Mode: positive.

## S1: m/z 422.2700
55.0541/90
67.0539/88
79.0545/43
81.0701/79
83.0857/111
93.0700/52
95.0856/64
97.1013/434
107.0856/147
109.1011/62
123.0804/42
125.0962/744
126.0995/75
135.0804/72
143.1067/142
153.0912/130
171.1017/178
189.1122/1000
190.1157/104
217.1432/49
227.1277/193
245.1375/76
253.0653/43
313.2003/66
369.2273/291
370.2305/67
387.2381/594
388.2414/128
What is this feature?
Low-mass fragments fit 109.1011 C8H13+, 107.0856 C8H11+, 97.1013 C7H13+, 95.0856 C7H11+, 93.0700 C7H9+, 83.0857 C6H11+, 81.0701 C6H9+, 67.0539 C5H7+, 55.0541 C4H7+. tR 3.2 min.

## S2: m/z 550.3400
67.0546/139 (C5H7+)
81.0701/231 (C6H9+)
93.0701/175 (C7H9+)
95.0856/286 (C7H11+)
105.0698/132 (C8H9+)
107.0856/223 (C8H11+)
109.1012/271 (C8H13+)
119.0856/172 (C9H11+)
121.1012/161 (C9H13+)
123.0802/132 (C8H11O+)
125.0960/294 (C8H13O+)
126.0218/269
133.1010/147 (C10H13+)
145.1015/188 (C11H13+)
147.1171/154 (C11H15+)
159.1172/161 (C12H15+)
227.1273/182 (C12H19O4+)
363.3050/139
381.3154/1000
382.3180/281
399.3261/887
400.3297/249
401.2162/151 (C20H33O8+)
417.3364/629
418.3412/224
470.3839/165 (C27H52NO5+)
479.2805/143 (C27H43O5S+)
497.2960/138 (C27H45O6S+)
Which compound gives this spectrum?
Composition C27H52NO8S+; not identified further. Class: Steroids and steroid derivatives. (p = 0.97). tR 3.1 min.

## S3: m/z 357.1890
67.0546/69 (C5H7+)
81.0701/177 (C6H9+)
85.0649/73 (C5H9O+)
93.0700/119 (C7H9+)
95.0492/71 (C6H7O+)
95.0856/173 (C7H11+)
99.0440/103 (C5H7O2+)
99.0805/95 (C6H11O+)
107.0857/113 (C8H11+)
109.0649/73 (C7H9O+)
109.1010/100 (C8H13+)
119.0854/68 (C9H11+)
121.1013/109 (C9H13+)
123.0807/95 (C8H11O+)
125.0961/140 (C8H13O+)
133.1008/74 (C10H13+)
135.0804/71 (C9H11O+)
135.1169/69 (C10H15+)
141.0912/69 (C8H13O2+)
153.0911/116 (C9H13O2+)
155.1074/70 (C9H15O2+)
167.1070/82 (C10H15O2+)
170.1176/84
187.0579/261 (C6H12NaO5+)
305.1740/80
323.1848/88
340.2847/80
357.1886/1000 (C16H30NaO7+ precursor)
What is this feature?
C16H30NaO7+; most likely C16H30O7 as [M+Na]+. No structure assigned. (p = 0.84). tR 3.2 min.

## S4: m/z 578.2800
71.0495/68 (C4H7O+)
79.0545/94 (C6H7+)
81.0701/178 (C6H9+)
83.0493/203 (C5H7O+)
91.0543/112 (C7H7+)
93.0700/87 (C7H9+)
95.0492/733 (C6H7O+)
105.0701/75 (C8H9+)
117.0699/212 (C9H9+)
119.0856/71 (C9H11+)
121.0648/115 (C8H9O+)
125.0963/69 (C8H13O+)
126.0219/70
129.0701/89 (C10H9+)
131.0855/206 (C10H11+)
141.0700/65 (C11H9+)
143.0856/977 (C11H11+)
144.0889/112
147.0805/134 (C10H11O+)
155.0857/118 (C12H11+)
157.1014/139 (C12H13+)
159.1169/396 (C12H15+)
183.1169/279 (C14H15+)
201.1273/1000 (C14H17O+)
202.1308/156
219.1379/64 (C14H19O2+)
261.1483/243 (C16H21O3+)
321.1696/110 (C18H25O5+)
What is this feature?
C26H44NO13+; most likely C26H40O13 as [M+NH4]+. No structure assigned. (p = 0.88). tR 3.2 min.

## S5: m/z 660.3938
67.0547/247 (C5H7+)
81.0701/439 (C6H9+)
85.0285/289 (C4H5O2+)
89.0598/376 (C4H9O2+)
93.0700/272 (C7H9+)
95.0491/253 (C6H7O+)
95.0856/498 (C7H11+)
97.1014/261 (C7H13+)
105.0700/303 (C8H9+)
107.0854/476 (C8H11+)
109.1011/364 (C8H13+)
113.0963/310 (C7H13O+)
119.0858/245 (C9H11+)
123.0803/285 (C8H11O+)
125.0962/443 (C8H13O+)
126.0223/284
145.1011/436 (C11H13+)
149.0964/269 (C10H13O+)
154.1228/239 (C9H16NO+)
159.1168/247 (C12H15+)
213.1643/237 (C16H21+)
227.1281/280 (C12H19O4+)
255.2106/253 (C19H27+)
553.3171/248
571.3263/1000 (C33H47O8+)
572.3281/276
589.3409/615 (C33H49O9+)
590.3388/252
Best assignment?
Ion formula probably C33H58NO12+. Class: Steroids and steroid derivatives. This scan alone may not settle the call. (p = 0.85). tR 3.2 min.

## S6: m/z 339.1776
71.0859/71 (C5H11+)
81.0700/144 (C6H9+)
85.0286/479 (C4H5O2+)
85.0650/83 (C5H9O+)
93.0701/87 (C7H9+)
95.0493/63 (C6H7O+)
95.0855/162 (C7H11+)
99.0439/64 (C5H7O2+)
99.0803/63 (C6H11O+)
101.0598/123 (C5H9O2+)
105.0700/72 (C8H9+)
107.0857/120 (C8H11+)
109.1011/88 (C8H13+)
119.0854/65 (C9H11+)
121.1009/78 (C9H13+)
123.0804/94 (C8H11O+)
125.0961/98 (C8H13O+)
127.1115/65 (C8H15O+)
133.1012/81 (C10H13+)
135.0806/88 (C9H11O+)
151.0755/72 (C9H11O2+)
153.0912/69 (C9H13O2+)
163.0523/67
168.1380/92
169.0865/69 (C9H13O3+)
181.0627/191
322.2384/91
339.1783/1000 (C16H28NaO6+ precursor)
What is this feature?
C16H28NaO6+; most likely C16H28O6 as [M+Na]+. No structure assigned. Another ion of the same compound would help confirm this. (p = 0.85). tR 3.2 min.

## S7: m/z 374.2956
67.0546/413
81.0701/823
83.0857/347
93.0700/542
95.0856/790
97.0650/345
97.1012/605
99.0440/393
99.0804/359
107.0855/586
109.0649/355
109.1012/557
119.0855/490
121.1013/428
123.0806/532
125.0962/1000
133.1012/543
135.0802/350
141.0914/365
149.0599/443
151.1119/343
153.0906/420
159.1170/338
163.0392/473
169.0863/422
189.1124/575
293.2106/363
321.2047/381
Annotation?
Low-mass fragments fit 159.1170 C12H15+, 133.1012 C10H13+, 121.1013 C9H13+, 119.0855 C9H11+, 109.1012 C8H13+, 107.0855 C8H11+, 97.1012 C7H13+, 95.0856 C7H11+, 93.0700 C7H9+, 83.0857 C6H11+, 81.0701 C6H9+, 67.0546 C5H7+. tR 3.2 min.

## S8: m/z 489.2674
67.0546/20 (C5H7+)
81.0701/40 (C6H9+)
83.0493/21 (C5H7O+)
93.0699/29 (C7H9+)
95.0855/37 (C7H11+)
99.0441/28 (C5H7O2+)
107.0856/44 (C8H11+)
109.1013/38 (C8H13+)
111.0805/24 (C7H11O+)
119.0856/24 (C9H11+)
121.1012/24 (C9H13+)
125.0962/47 (C8H13O+)
131.0858/28 (C10H11+)
133.1013/32 (C10H13+)
137.0964/22 (C9H13O+)
143.1071/24 (C8H15O2+)
145.1013/22 (C11H13+)
149.0959/24 (C10H13O+)
163.1118/26 (C11H15O+)
173.0961/83 (C12H13O+)
227.1284/37 (C12H19O4+)
233.1176/35 (C14H17O3+)
261.1308/102 (C10H22NaO6+)
319.1362/362 (C12H24NaO8+)
320.1396/43
431.2619/62
471.2573/23 (C22H40NaO9+)
489.2671/1000 (C22H42NaO10+ precursor)
Best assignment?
C22H42NaO10+; most likely C22H42O10 as [M+Na]+. No structure assigned. (p = 0.80). tR 3.2 min.

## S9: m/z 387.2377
55.0548/294 (C4H7+)
59.0608/165
67.0545/255 (C5H7+)
81.0701/318 (C6H9+)
83.0856/300 (C6H11+)
89.0598/388 (C4H9O2+)
93.0700/266 (C7H9+)
95.0856/306 (C7H11+)
97.0649/149 (C6H9O+)
97.1013/593 (C7H13+)
99.0442/205 (C5H7O2+)
107.0856/390 (C8H11+)
109.1013/241 (C8H13+)
111.0805/158 (C7H11O+)
119.0856/169 (C9H11+)
121.1014/199 (C9H13+)
123.0803/222 (C8H11O+)
125.0962/1000 (C8H13O+)
133.0859/309 (C6H13O3+)
133.1009/166 (C10H13+)
135.0804/168 (C9H11O+)
143.1065/196 (C8H15O2+)
153.0910/268 (C9H13O2+)
163.1116/149 (C11H15O+)
171.1020/244 (C9H15O3+)
183.1023/165 (C10H15O3+)
189.1122/829 (C9H17O4+)
387.2362/210 (C20H35O7+ precursor)
What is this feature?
Ion formula probably C20H35O7+. (p = 0.76). tR 3.2 min.

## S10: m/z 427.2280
59.0497/61 (C3H7O+)
71.0495/38 (C4H7O+)
81.0701/42 (C6H9+)
83.0493/36 (C5H7O+)
83.0858/42 (C6H11+)
89.0598/103 (C4H9O2+)
93.0700/43 (C7H9+)
95.0856/77 (C7H11+)
97.1013/46 (C7H13+)
99.0441/59 (C5H7O2+)
101.0598/567 (C5H9O2+)
102.0630/42
107.0855/51 (C8H11+)
109.1013/61 (C8H13+)
114.0663/64
119.0856/49 (C9H11+)
123.0803/38 (C8H11O+)
125.0961/78 (C8H13O+)
127.1117/34 (C8H15O+)
133.0860/112 (C6H13O3+)
137.0961/72 (C9H13O+)
149.0598/74 (C9H9O2+)
155.1069/33 (C9H15O2+)
165.0910/55 (C10H13O2+)
183.1020/38 (C10H15O3+)
197.1537/171 (C12H21O2+)
227.1278/42 (C12H19O4+)
427.2289/1000 (C20H36NaO8+ precursor)
Best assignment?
Ion formula probably C20H36NaO8+. Another ion of the same compound would help confirm this. (p = 0.68). tR 3.2 min.

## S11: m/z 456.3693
76.0396/131
81.0701/190 (C6H9+)
83.0857/149 (C6H11+)
93.0699/145 (C7H9+)
95.0856/232 (C7H11+)
107.0856/255 (C8H11+)
109.1013/135 (C8H13+)
111.0805/152 (C7H11O+)
121.1012/182 (C9H13+)
129.0910/309 (C7H13O2+)
133.1013/160 (C10H13+)
135.1168/138 (C10H15+)
145.1012/156 (C11H13+)
147.1168/144 (C11H15+)
149.0963/169 (C10H13O+)
159.1168/114 (C12H15+)
171.1169/115 (C13H15+)
213.1121/177 (C11H17O4+)
213.1639/112 (C16H21+)
217.1226/120 (C14H17O2+)
227.1279/175 (C12H19O4+)
253.1433/120
323.2728/118 (C24H35+)
349.2890/156
367.3001/162 (C26H39O+)
385.3105/1000 (C26H41O2+)
386.3137/320
403.3209/329 (C26H43O3+)
What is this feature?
Ion formula probably C26H50NO5+. (p = 0.74). tR 3.2 min.
Chance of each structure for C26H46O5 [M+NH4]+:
  CC(O)C(O)CCC(C)C1CCC2C3C(O)CC4CC(O)CCC4(C)C3CC(O)C12C 7%
  CCC(O)CCC1(C)CCC(O)C2C1CC(O)C1(C)C(C(C)CC(C)C(=O)O)CCC21 4%
  CC(CCC(O)CCO)C1CCC2C3C(O)CC4CC(O)CCC4(C)C3CC(O)C12C 4%
  none of these 85%

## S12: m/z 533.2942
67.0546/57 (C5H7+)
69.0701/47 (C5H9+)
81.0701/83 (C6H9+)
83.0856/56 (C6H11+)
93.0700/85 (C7H9+)
95.0855/90 (C7H11+)
97.1010/52 (C7H13+)
99.0440/63 (C5H7O2+)
107.0855/97 (C8H11+)
109.1013/88 (C8H13+)
111.0806/57 (C7H11O+)
119.0855/64 (C9H11+)
121.1010/46 (C9H13+)
125.0962/114 (C8H13O+)
126.0221/50
133.1011/59 (C10H13+)
135.1168/46 (C10H15+)
147.1169/45 (C11H15+)
149.0962/55 (C10H13O+)
157.1013/72 (C12H13+)
189.1117/55 (C9H17O4+)
217.1225/95 (C14H17O2+)
221.1531/44 (C14H21O2+)
227.1274/79 (C12H19O4+)
305.1560/141 (C12H26NaO7+)
363.1630/254
475.2868/74 (C22H44NaO9+)
533.2938/1000 (C24H46NaO11+ precursor)
Annotation?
C24H46NaO11+; most likely C24H46O11 as [M+Na]+. No structure assigned. Another ion of the same compound would help confirm this. (p = 0.88). tR 3.2 min.

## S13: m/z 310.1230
67.0546/99 (C5H7+)
71.0131/156
71.0858/138 (C5H11+)
81.0701/118 (C6H9+)
83.0857/96 (C6H11+)
93.0699/109 (C7H9+)
95.0855/120 (C7H11+)
99.0440/82
99.0805/159 (C6H11O+)
100.0216/538 (C4H6NS+)
105.0699/83 (C8H9+)
107.0855/164 (C8H11+)
109.1012/98 (C8H13+)
116.0165/399 (C4H6NOS+)
118.0321/461 (C4H8NOS+)
121.1012/88 (C9H13+)
123.0804/120 (C8H11O+)
125.0961/132 (C8H13O+)
127.1117/98 (C8H15O+)
133.1012/136 (C10H13+)
141.0909/99
149.0962/96 (C10H13O+)
166.9563/1000 (C3H4O4PS+)
177.1274/108
179.1067/103
275.1999/262
291.1946/85
293.2101/201
Best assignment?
C12H25NO4PS+; most likely C12H24NO4PS as [M+H]+. No structure assigned. This scan alone may not settle the call. (p = 0.75). tR 3.2 min.

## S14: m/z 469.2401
69.0703/27 (C5H9+)
81.0701/48 (C6H9+)
83.0857/24 (C6H11+)
89.0597/42 (C4H9O2+)
93.0699/34 (C7H9+)
95.0856/47 (C7H11+)
97.1013/31 (C7H13+)
99.0442/29 (C5H7O2+)
107.0857/40 (C8H11+)
109.0649/22 (C7H9O+)
109.1012/44 (C8H13+)
119.0856/29 (C9H11+)
121.1012/24 (C9H13+)
123.0805/38 (C8H11O+)
125.0963/46 (C8H13O+)
129.0522/22 (C4H10NaO3+)
133.1010/30 (C10H13+)
140.0682/69
143.1065/25 (C8H15O2+)
145.1012/24 (C11H13+)
147.1169/22 (C11H15+)
149.0962/27 (C10H13O+)
163.1116/24 (C11H15O+)
165.0908/23 (C10H13O2+)
227.1270/23
233.0786/30 (C11H14NaO4+)
415.3229/24
469.2408/1000 (C22H38NaO9+ precursor)
Identity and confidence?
C22H38NaO9+; most likely C22H38O9 as [M+Na]+. No structure assigned. This scan alone may not settle the call. (p = 0.85). tR 3.2 min.

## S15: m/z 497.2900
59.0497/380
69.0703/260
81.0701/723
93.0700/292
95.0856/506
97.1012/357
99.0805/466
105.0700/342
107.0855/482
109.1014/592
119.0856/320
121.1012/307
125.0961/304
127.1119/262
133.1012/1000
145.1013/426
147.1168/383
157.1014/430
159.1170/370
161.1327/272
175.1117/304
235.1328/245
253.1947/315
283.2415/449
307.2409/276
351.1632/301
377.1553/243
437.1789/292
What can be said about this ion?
Low-mass fragments fit 161.1327 C12H17+, 159.1170 C12H15+, 157.1014 C12H13+, 147.1168 C11H15+, 145.1013 C11H13+, 133.1012 C10H13+, 121.1012 C9H13+, 119.0856 C9H11+, 109.1014 C8H13+, 107.0855 C8H11+, 105.0700 C8H9+, 97.1012 C7H13+, 95.0856 C7H11+, 93.0700 C7H9+, 81.0701 C6H9+, 69.0703 C5H9+, 59.0497 C3H7O+. Candidate ion formulas, none certain: C30H41O6+, score 0.42. tR 3.2 min.

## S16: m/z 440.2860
69.0702/35
81.0701/40 (C6H9+)
87.0442/62 (C4H7O2+)
89.0598/79 (C4H9O2+)
93.0700/41 (C7H9+)
95.0492/45 (C6H7O+)
95.0856/37
97.0648/26
99.0441/62 (C5H7O2+)
103.0390/465 (C4H7O3+)
107.0856/44 (C8H11+)
109.1013/26
117.0699/45 (C9H9+)
121.0860/47 (C5H13O3+)
131.0703/46 (C6H11O3+)
133.0860/77 (C6H13O3+)
135.1169/60 (C10H15+)
143.0856/53 (C11H11+)
147.0652/71 (C6H11O4+)
159.1169/28
163.1119/25
197.1537/1000 (C12H21O2+)
198.1570/119
201.1275/37
207.1227/54 (C9H19O5+)
227.1274/26
235.1173/65 (C10H19O6+)
253.1278/42 (C10H21O7+)
Annotation?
C20H42NO9+; most likely C20H38O9 as [M+NH4]+. No structure assigned. (p = 0.81). tR 3.2 min.

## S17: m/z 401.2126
67.0546/39 (C5H7+)
81.0702/84 (C6H9+)
83.0858/50 (C6H11+)
85.0287/40 (C4H5O2+)
93.0701/56 (C7H9+)
95.0492/39 (C6H7O+)
95.0856/95 (C7H11+)
97.0647/40 (C6H9O+)
99.0441/54 (C5H7O2+)
107.0856/71 (C8H11+)
109.1011/87 (C8H13+)
111.0805/44 (C7H11O+)
119.0855/88 (C9H11+)
121.1012/47 (C9H13+)
123.0804/53 (C8H11O+)
125.0962/69 (C8H13O+)
133.1011/62 (C10H13+)
137.0961/55 (C9H13O+)
145.1014/39 (C11H13+)
149.0596/88 (C9H9O2+)
151.1118/48 (C10H15O+)
155.1067/43 (C9H15O2+)
163.0756/42 (C10H11O2+)
179.1064/79 (C11H15O2+)
189.1123/82 (C9H17O4+)
197.1169/49 (C11H17O3+)
231.0839/286 (C8H16NaO6+)
401.2146/1000 (C18H34NaO8+ precursor)
Identity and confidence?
C18H34NaO8+; most likely C18H34O8 as [M+Na]+. No structure assigned. This scan alone may not settle the call. (p = 0.79). tR 3.2 min.

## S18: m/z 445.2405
59.0496/183 (C3H7O+)
81.0700/33
89.0597/38
95.0855/29
99.0441/32
101.0234/83 (C4H5O3+)
105.0335/146 (C7H5O+)
107.0854/28
109.1012/31
113.0597/41 (C6H9O2+)
117.0910/37
123.0804/31
125.0961/29
133.1011/27
141.0546/25
145.0496/69 (C6H9O4+)
149.0598/1000 (C9H9O2+)
150.0631/123
159.0653/209 (C7H11O4+)
163.0754/134 (C10H11O2+)
193.0860/101 (C11H13O3+)
217.1059/27
227.1275/31
253.1427/24
275.1096/102
293.1014/28
351.1438/59
445.2408/298 (C22H37O9+ precursor)
Which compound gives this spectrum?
Ion formula probably C22H37O9+. This scan alone may not settle the call. (p = 0.85). tR 3.2 min.

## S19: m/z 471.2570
55.0548/202 (C4H7+)
67.0546/212 (C5H7+)
81.0701/302 (C6H9+)
83.0857/204 (C6H11+)
89.0598/319 (C4H9O2+)
93.0701/263 (C7H9+)
95.0856/282 (C7H11+)
97.1013/379 (C7H13+)
99.0441/327 (C5H7O2+)
107.0856/447 (C8H11+)
109.1014/317 (C8H13+)
111.0441/338 (C6H7O2+)
111.0806/238 (C7H11O+)
121.1014/241 (C9H13+)
125.0962/781 (C8H13O+)
135.1167/214 (C10H15+)
140.0683/337
143.1067/302 (C8H15O2+)
145.1013/222 (C11H13+)
149.0964/221 (C10H13O+)
163.1119/464 (C11H15O+)
181.1224/489 (C11H17O2+)
189.1123/289 (C9H17O4+)
191.1068/362 (C12H15O2+)
197.1535/287 (C12H21O2+)
227.1279/1000 (C12H19O4+)
283.1527/229 (C15H23O5+)
471.2558/272 (C24H39O9+ precursor)
What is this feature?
C24H39O9+; most likely C24H38O9 as [M+H]+. No structure assigned. (p = 0.79). tR 3.2 min.

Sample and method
Species: Homo sapiens
Acquired on: Q Exactive
This injection: extract: ethanol-water (9:1); method: C18 reverse phase, positive ESI, Q Exactive; time: day 4; material: feces
Accession: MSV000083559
